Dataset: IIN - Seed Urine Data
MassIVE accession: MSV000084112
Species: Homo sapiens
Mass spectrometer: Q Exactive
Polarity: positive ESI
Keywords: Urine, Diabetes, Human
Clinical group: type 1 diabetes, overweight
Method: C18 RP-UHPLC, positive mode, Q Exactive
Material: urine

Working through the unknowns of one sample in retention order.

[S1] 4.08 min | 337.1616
60.0811:132 81.0700:58[C6H9+] 85.0285:999[C4H5O2+] 86.0318:64 91.0541:171[C7H7+] 93.0700:45[C7H9+] 105.0698:77[C8H9+] 107.0853:52[C8H11+] 109.1010:49[C8H13+] 119.0856:58[C9H11+] 123.1169:44[C9H15+] 131.0858:43[C10H11+] 133.1011:294[C10H13+] 134.1043:68 147.1168:122[C11H15+] 152.0319:56 157.1008:52[C12H13+] 175.1119:116[C12H15O+] 193.1223:40[C12H17O2+] 277.1428:81[C16H21O4+ (loss of H5NaO2)] 337.1622:861[C16H26NaO6+ (precursor)]
Interpretation: Likely formula C16H26O6 ([M+Na]+, ion C16H26NaO6+). This ion alone may not settle the call.

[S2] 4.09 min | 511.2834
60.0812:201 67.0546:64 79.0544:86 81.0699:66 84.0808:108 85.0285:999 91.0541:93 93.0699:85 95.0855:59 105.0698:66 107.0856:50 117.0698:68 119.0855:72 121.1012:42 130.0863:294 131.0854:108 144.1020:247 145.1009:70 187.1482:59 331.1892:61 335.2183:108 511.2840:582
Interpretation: By mass alone: 145.1009 C11H13+, 144.1020 C7H14NO2+, 131.0854 C10H11+, 130.0863 C6H12NO2+, 119.0855 C9H11+, 117.0698 C9H9+, 105.0698 C8H9+, 95.0855 C7H11+, 93.0699 C7H9+, 91.0541 C7H7+, 85.0285 C4H5O2+, 84.0808 C5H10N+, 81.0699 C6H9+, 79.0544 C6H7+, 67.0546 C5H7+, 60.0812 C3H10N+. Commonly read as 85.0285 (the acylcarnitine marker), though other structures fit. Candidate ion formulas, none certain: C26H43N2O6S+ (score 0.42, explains 100%).

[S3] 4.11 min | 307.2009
81.0701:35 83.0857:53[C6H11+] 85.0285:188[C4H5O2+] 95.0856:37 109.1014:30 122.0964:378[C8H12N+] 126.0913:65[C7H12NO+] 147.0806:46[C10H11O+] 164.1070:113[C10H14NO+] 165.0914:41[C10H13O2+] 182.1176:999[C10H16NO2+] 183.1209:43 247.1805:145[C15H23N2O+ (loss of C2H4O2)] 249.1125:52 307.2019:70[C17H27N2O3+ (precursor)]
Interpretation: Best ion formula, uncertain: C17H27N2O3+.

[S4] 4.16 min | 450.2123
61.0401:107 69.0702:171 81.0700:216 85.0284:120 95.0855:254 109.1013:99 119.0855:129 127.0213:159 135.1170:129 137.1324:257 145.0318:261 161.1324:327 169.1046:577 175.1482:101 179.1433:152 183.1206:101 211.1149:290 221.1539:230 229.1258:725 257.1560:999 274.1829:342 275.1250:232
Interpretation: By mass alone: 161.1324 C12H17+, 137.1324 C10H17+, 135.1170 C10H15+, 119.0855 C9H11+, 109.1013 C8H13+, 95.0855 C7H11+, 85.0284 C4H5O2+, 81.0700 C6H9+, 69.0702 C5H9+.

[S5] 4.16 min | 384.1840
67.0546:266[C5H7+] 70.0655:117[C4H8N+] 81.0700:216[C6H9+] 85.0285:387[C4H5O2+] 88.0394:134[C3H6NO2+] 91.0542:151[C7H7+] 93.0698:157[C7H9+] 95.0853:239[C7H11+] 97.0106:150[C5H5S+] 97.1010:109[C7H13+] 105.0699:131[C8H9+] 107.0854:172[C8H11+] 109.1015:130[C8H13+] 114.0550:563[C5H8NO2+] 119.0856:125[C9H11+] 125.0959:176[C8H13O+] 131.0889:423[C7H15S+] 133.1013:132[C10H13+] 142.0501:191[C6H8NO3+] 160.0606:999[C6H10NO4+] 173.0995:220[C9H17OS+] 173.1324:232[C13H17+]
Interpretation: Best ion formula, uncertain: C19H30NO5S+. This ion alone may not settle the call.

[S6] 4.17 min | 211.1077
68.0496:10[C4H6N+] 70.0654:235[C4H8N+] 81.0701:9 83.0494:9 86.0601:152[C4H8NO+] 91.0542:20[C7H7+] 95.0855:8 98.0601:63[C5H8NO+] 105.0697:12[C8H9+] 111.0438:21[C6H7O2+] 114.0549:65[C5H8NO2+ (loss of C5H7NO)] 119.0856:9 131.0851:10 133.1011:44 147.1167:19 151.1119:12 164.0820:12 165.1272:8 175.1116:12 193.1214:11 194.0928:23 211.1077:999[C10H15N2O3+ (precursor)]
Interpretation: Tentatively Cyclic-Pro-hyp, O=C1C2CC(O)CN2C(=O)C2CCCN12 or a related isomer (C10H14N2O3, [M+H]+).
Possible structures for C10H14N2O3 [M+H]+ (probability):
- Cyclic-Pro-hyp, O=C1C2CC(O)CN2C(=O)C2CCCN12 (0.59)
- not listed (0.41)

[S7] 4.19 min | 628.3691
76.0395:149[C2H6NO2+] 107.0856:40[C8H11+] 133.1012:33 158.0813:109[C7H12NO3+] 159.1168:62[C12H15+] 185.1320:32 199.1479:74[C15H19+] 209.1325:151[C16H17+] 211.1480:43[C16H19+] 213.1641:77[C16H21+] 225.1639:41[C17H21+] 227.1434:133[C16H19O+] 227.1790:62[C17H23+] 241.1950:43[C18H25+] 319.2417:256[C24H31+] 337.2523:469[C24H33O+] 338.2555:60 412.2847:999 413.2880:126 430.2950:290[C26H40NO4+] 431.2972:41 448.3049:50[C26H42NO5+]
Interpretation: Likely formula C32H53NO11 ([M+H]+, ion C32H54NO11+). Class: Steroids and steroid derivatives.
Possible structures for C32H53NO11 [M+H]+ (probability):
- CC(CCC(=O)NCC(=O)O)C1CCC2C3C(O)CC4CC(OC5OC(CO)C(O)C(O)C5O)CCC4(C)C3CC(O)C12C (in silico) (0.08)
- CC(CCC(=O)NCC(=O)O)C1CCC2C3C(O)CC4CC(O)CCC4(C)C3CC(OC3OC(CO)C(O)C(O)C3O)C12C (in silico) (0.03)
- not listed (0.89)

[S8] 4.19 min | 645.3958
76.0395:106[C2H6NO2+] 81.0701:124[C6H9+] 159.1016:115[C8H15O3+] 159.1166:148[C12H15+] 199.1480:136[C15H19+] 209.1329:158[C16H17+] 213.1646:114[C16H21+] 227.1436:111[C16H19O+] 253.1946:322[C19H25+] 319.2422:259[C24H31+] 337.2522:491[C24H33O+] 355.2631:224 373.2735:127[C24H37O3+] 379.2995:129 397.3104:308 412.2847:999 413.2883:124 415.3211:520[C27H43O3+] 430.2959:465 433.3316:139[C27H45O4+] 448.3063:155[C26H42NO5+] 466.3183:126
Interpretation: Likely formula C32H53NO11 ([M+NH4]+, ion C32H57N2O11+). A better scan would help confirm this.

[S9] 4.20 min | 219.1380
81.0700:416[C6H9+] 91.0542:340[C7H7+] 95.0492:469[C6H7O+] 95.0857:428[C7H11+] 105.0698:456[C8H9+] 107.0855:335[C8H11+] 117.0700:322[C9H9+] 119.0856:385[C9H11+] 131.0857:393[C10H11+ (loss of C4H8O2)] 145.0654:449[C10H9O+ (loss of C4H10O)] 145.1010:494[C11H13+ (loss of C3H6O2)] 159.1171:628[C12H15+ (loss of C2H4O2)] 161.1327:501[C12H17+ (loss of C2H2O2)] 163.0755:333[C10H11O2+ (loss of C4H8)] 173.0958:515[C12H13O+ (loss of C2H6O)] 173.1329:616[C13H17+ (loss of CH2O2)] 176.0705:658 176.1152:458 177.9675:532 201.1275:513[C14H17O+ (loss of H2O)] 201.1635:406 219.1378:999[C14H19O2+ (precursor)]
Interpretation: The ion is C14H19O2+.

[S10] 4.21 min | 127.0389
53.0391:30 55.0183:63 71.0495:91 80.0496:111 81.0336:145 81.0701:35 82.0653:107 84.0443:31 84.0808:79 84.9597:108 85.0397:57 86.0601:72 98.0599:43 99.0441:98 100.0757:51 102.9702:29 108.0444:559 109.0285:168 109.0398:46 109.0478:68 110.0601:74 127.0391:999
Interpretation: Neutral losses: H2O to 109.0285, CO to 99.0441, CH2O2 to 81.0336. By mass alone: 109.0285 C6H5O2+, 99.0441 C5H7O2+, 85.0397 C3H5N2O+, 81.0336 C5H5O+, 71.0495 C4H7O+, 55.0183 C3H3O+, 53.0391 C4H5+.

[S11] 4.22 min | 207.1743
55.0547:158[C4H7+] 67.0546:214[C5H7+] 81.0700:325[C6H9+] 83.0854:165[C6H11+] 84.9598:952 91.0543:170[C7H7+] 93.0699:219[C7H9+] 95.0855:418[C7H11+] 102.9702:229 105.0701:175[C8H9+] 107.0856:288[C8H11+] 109.1012:278[C8H13+ (loss of C6H10O)] 119.0855:355[C9H11+ (loss of C5H12O)] 121.1010:243[C9H13+ (loss of C5H10O)] 123.1170:175[C9H15+ (loss of C5H8O)] 133.1011:538[C10H13+ (loss of C4H10O)] 143.9969:390 147.1166:173[C11H15+ (loss of C3H8O)] 167.0565:187 189.1639:828[C14H21+ (loss of H2O)] 190.1073:273 207.1743:999[C14H23O+ (precursor)]
Interpretation: Likely formula C14H22O ([M+H]+, ion C14H23O+).

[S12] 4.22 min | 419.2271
55.0547:76[C4H7+] 67.0546:168[C5H7+] 69.0702:130[C5H9+] 81.0700:460[C6H9+] 83.0856:235[C6H11+] 93.0699:95[C7H9+] 95.0855:585[C7H11+] 97.1012:286[C7H13+] 107.0855:131[C8H11+] 109.1012:480[C8H13+] 119.0855:135[C9H11+] 121.1012:114[C9H13+] 123.1168:370[C9H15+] 133.1013:204[C10H13+] 137.0961:136[C9H13O+] 147.1168:134[C11H15+] 179.1795:350[C13H23+] 189.1638:809[C14H21+] 197.1900:324[C13H25O+] 207.1744:999[C14H23O+] 225.1850:429[C14H25O2+] 243.1951:84[C14H27O3+]
Interpretation: Likely formula C20H34O9 ([M+H]+, ion C20H35O9+).

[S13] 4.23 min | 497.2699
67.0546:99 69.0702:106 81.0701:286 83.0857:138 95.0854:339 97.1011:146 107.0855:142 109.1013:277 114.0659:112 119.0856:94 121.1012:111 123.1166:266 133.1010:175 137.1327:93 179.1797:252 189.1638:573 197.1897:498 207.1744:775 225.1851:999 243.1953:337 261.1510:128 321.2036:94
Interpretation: By mass alone: 137.1327 C10H17+, 133.1010 C10H13+, 123.1166 C9H15+, 121.1012 C9H13+, 119.0856 C9H11+, 114.0659 C4H8N3O+, 109.1013 C8H13+, 107.0855 C8H11+, 97.1011 C7H13+, 95.0854 C7H11+, 83.0857 C6H11+, 81.0701 C6H9+, 69.0702 C5H9+, 67.0546 C5H7+. Candidate ion formulas, none certain: C21H41N2O11+ (score 0.35, explains 97%).

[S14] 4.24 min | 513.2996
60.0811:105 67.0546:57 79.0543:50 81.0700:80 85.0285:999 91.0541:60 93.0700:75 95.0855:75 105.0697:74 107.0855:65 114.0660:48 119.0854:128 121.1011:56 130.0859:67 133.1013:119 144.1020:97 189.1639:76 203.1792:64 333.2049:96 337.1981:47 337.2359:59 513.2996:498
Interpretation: By mass alone: 144.1020 C7H14NO2+, 133.1013 C10H13+, 121.1011 C9H13+, 119.0854 C9H11+, 107.0855 C8H11+, 105.0697 C8H9+, 95.0855 C7H11+, 93.0700 C7H9+, 91.0541 C7H7+, 85.0285 C4H5O2+, 81.0700 C6H9+, 79.0543 C6H7+, 67.0546 C5H7+, 60.0811 C3H10N+. Commonly read as 85.0285 (the acylcarnitine marker), though other structures fit. Candidate ion formulas, none certain: C22H45N2O11+ (score 0.16, explains 96%).

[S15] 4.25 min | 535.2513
62.0604:200 81.0700:46[C6H9+] 95.0856:40[C7H11+] 322.2737:202 323.2785:75 340.2853:64 358.2954:33 359.2195:999[C20H32NaO4+] 360.2229:101 535.2504:69[C26H40NaO10+ (precursor)]
Interpretation: Likely formula C26H40O10 ([M+Na]+, ion C26H40NaO10+).

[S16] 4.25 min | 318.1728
67.0546:127[C5H7+] 69.0702:376[C5H9+] 81.0700:346[C6H9+] 88.0393:409[C3H6NO2+] 93.0699:168[C7H9+] 95.0855:453[C7H11+] 107.0855:117[C8H11+] 109.1012:119[C8H13+] 119.0854:184[C9H11+] 121.1013:123[C9H13+] 127.0212:181[C6H7OS+] 133.1011:153[C10H13+] 135.1168:172[C10H15+] 137.1324:200[C10H17+] 145.0318:209[C6H9O2S+] 149.1324:114[C11H17+] 161.1325:292[C12H17+] 169.1045:629[C10H17S+] 179.1430:147[C12H19O+] 201.0545:999 211.1149:214[C12H19OS+] 229.1256:449[C12H21O2S+ (loss of C3H7NO2)]
Interpretation: Likely formula C15H27NO4S ([M+H]+, ion C15H28NO4S+). Class: Carboxylic acids and derivatives.
Possible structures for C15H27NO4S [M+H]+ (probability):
- CCCCCCC=CCC(CC(=O)O)SCC(N)C(=O)O (in silico) (0.05)
- CCCCCCCC1CC(SCC(N)C(=O)O)CC(=O)O1 (in silico) (0.05)
- not listed (0.90)

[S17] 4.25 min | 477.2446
61.0401:195 67.0547:163[C5H7+] 81.0701:270[C6H9+] 93.0699:347[C7H9+] 95.0855:420[C7H11+] 107.0854:263[C8H11+] 109.1012:250[C8H13+] 121.1011:557[C9H13+] 133.1013:174[C10H13+] 135.1169:165[C10H15+] 140.0703:176 163.1483:373[C12H19+] 167.1066:308[C10H15O2+] 172.0426:527 177.1639:399[C13H21+] 187.1481:413[C14H19+] 205.1587:475[C14H21O+] 223.1693:999[C14H23O2+] 238.0742:621[C14H15KO+•] 241.1799:166[C14H25O3+] 256.0840:153 345.2187:154[C20H34KO2+]
Interpretation: Likely formula C21H42O9 ([M+K]+, ion C21H42KO9+). This ion alone may not settle the call.

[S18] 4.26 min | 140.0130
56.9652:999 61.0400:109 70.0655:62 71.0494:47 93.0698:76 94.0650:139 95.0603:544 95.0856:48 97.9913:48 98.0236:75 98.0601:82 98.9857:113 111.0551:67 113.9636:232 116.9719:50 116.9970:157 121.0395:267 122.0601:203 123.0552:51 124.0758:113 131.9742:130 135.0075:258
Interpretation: Unassigned.

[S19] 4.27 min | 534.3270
62.0604:655[C2H8NO+] 67.0546:80[C5H7+] 81.0700:246[C6H9+] 93.0697:85[C7H9+] 95.0855:251[C7H11+] 107.0853:93[C8H11+] 109.1013:159[C8H13+] 114.0659:86 119.0854:104[C9H11+] 121.1010:181[C9H13+] 123.1167:77[C9H15+] 133.1011:85[C10H13+] 135.1169:105[C10H15+] 147.1166:106[C11H15+] 149.1325:106[C11H17+] 159.1173:82[C12H15+] 161.1324:93[C12H17+] 177.1639:90[C13H21+] 322.2737:999[C20H36NO2+] 340.2847:369[C20H38NO3+] 358.2957:145[C20H40NO4+] 359.2199:331
Interpretation: Likely formula C26H47NO10 ([M+H]+, ion C26H48NO10+).

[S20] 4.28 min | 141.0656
56.9652:76 61.0400:182 68.0077:40 77.0129:137[C4HN2+ (loss of C2H8O2)] 86.0181:48 89.0183:304 95.0603:200[C5H7N2+ (loss of CH2O2)] 98.0236:999[C4H4NO2+ (loss of C2H5N)] 98.9866:64 107.0289:121 116.9971:91 124.0756:66 135.0075:114 141.0656:238[C6H9N2O2+ (precursor)]
Interpretation: Likely formula C6H8N2O2 ([M+H]+, ion C6H9N2O2+).

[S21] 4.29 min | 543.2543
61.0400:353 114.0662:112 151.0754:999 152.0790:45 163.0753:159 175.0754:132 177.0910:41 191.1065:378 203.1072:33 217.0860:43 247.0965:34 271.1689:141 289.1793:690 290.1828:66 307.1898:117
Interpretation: By mass alone: 114.0662 C4H8N3O+. Candidate ion formulas, none certain: C25H39N2O11+ (score 0.33, explains 95%).

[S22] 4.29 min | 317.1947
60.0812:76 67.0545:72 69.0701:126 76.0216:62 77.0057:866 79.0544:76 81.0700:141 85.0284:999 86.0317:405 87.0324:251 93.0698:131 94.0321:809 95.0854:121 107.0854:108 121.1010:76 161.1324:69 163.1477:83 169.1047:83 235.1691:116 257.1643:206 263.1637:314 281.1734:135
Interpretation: Neutral losses: 2 H2O to 281.1734, 3 H2O to 263.1637. By mass alone: 163.1477 C12H19+, 161.1324 C12H17+, 121.1010 C9H13+, 107.0854 C8H11+, 95.0854 C7H11+, 93.0698 C7H9+, 85.0284 C4H5O2+, 81.0700 C6H9+, 79.0544 C6H7+, 69.0701 C5H9+, 67.0545 C5H7+, 60.0812 C3H10N+. Commonly read as 85.0284 (the acylcarnitine marker), though other structures fit.
